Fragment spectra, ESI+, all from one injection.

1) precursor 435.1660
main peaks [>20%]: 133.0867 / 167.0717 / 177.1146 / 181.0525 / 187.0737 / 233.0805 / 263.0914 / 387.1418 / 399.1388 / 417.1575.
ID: Formula candidates: C17H27N2O11+ (score 0.13, explains 83%). Precursor loses H2O to 417.1575. Observed at 3.3 min.

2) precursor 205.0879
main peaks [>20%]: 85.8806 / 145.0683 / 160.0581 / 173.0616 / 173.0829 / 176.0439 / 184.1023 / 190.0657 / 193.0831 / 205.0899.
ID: Best ion formula, uncertain: C12H13O3+. Much of the strong signal is not assigned to this ion. Observed at 3.6 min.

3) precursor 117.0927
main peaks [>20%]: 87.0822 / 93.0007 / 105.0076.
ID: Best ion formula, uncertain: C6H13O2+. This scan alone may not settle the call. Observed at 4.1 min.

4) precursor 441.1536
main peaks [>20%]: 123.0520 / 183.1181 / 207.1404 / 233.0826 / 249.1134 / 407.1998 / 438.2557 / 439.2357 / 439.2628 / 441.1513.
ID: [M+Na]+ of C22H26O8; best candidate, uncertain: syringaresinol, COc1cc(C2OCC3C(c4cc(OC)c(O)c(OC)c4)OCC23)cc(OC)c1O. This ion alone may not settle the call. Observed at 3.6 min.
Peak formulas, by exact mass: m/z 441.1513 C22H26NaO8+ (precursor) | m/z 207.1404 C13H19O2+ | m/z 183.1181 C14H15+

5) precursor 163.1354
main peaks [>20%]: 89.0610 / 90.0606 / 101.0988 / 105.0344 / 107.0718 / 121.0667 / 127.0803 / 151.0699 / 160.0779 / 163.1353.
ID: Composition C8H19O3+; not identified further. This scan alone may not settle the call. Much of the strong signal is not assigned to this ion. Observed at 2.9 min.

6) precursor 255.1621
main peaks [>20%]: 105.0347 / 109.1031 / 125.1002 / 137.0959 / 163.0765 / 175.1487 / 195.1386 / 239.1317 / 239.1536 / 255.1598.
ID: Best ion formula, uncertain: C14H23O4+. This scan alone may not settle the call. Much of the strong signal is not assigned to this ion. Observed at 4.5 min.

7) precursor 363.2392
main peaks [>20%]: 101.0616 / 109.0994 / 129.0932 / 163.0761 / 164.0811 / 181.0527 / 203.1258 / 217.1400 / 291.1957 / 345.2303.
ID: Precursor loses H2O to 345.2303. Observed at 3.7 min.

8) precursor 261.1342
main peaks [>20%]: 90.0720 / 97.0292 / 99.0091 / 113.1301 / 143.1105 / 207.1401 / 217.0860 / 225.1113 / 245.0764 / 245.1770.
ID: Fragments with one fitting formula: 99.0091 C4H3O3+. Observed at 1.3 min.

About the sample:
Organism or sample type: Homo sapiens
Acquired on: maXis
Preparation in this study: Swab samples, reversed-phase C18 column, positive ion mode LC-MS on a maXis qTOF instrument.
Material: swab, eye
Method: C18 column, positive mode, maXis
Data set: Surferbiome Morocco
Tags: surferbiome, americangut
Accession: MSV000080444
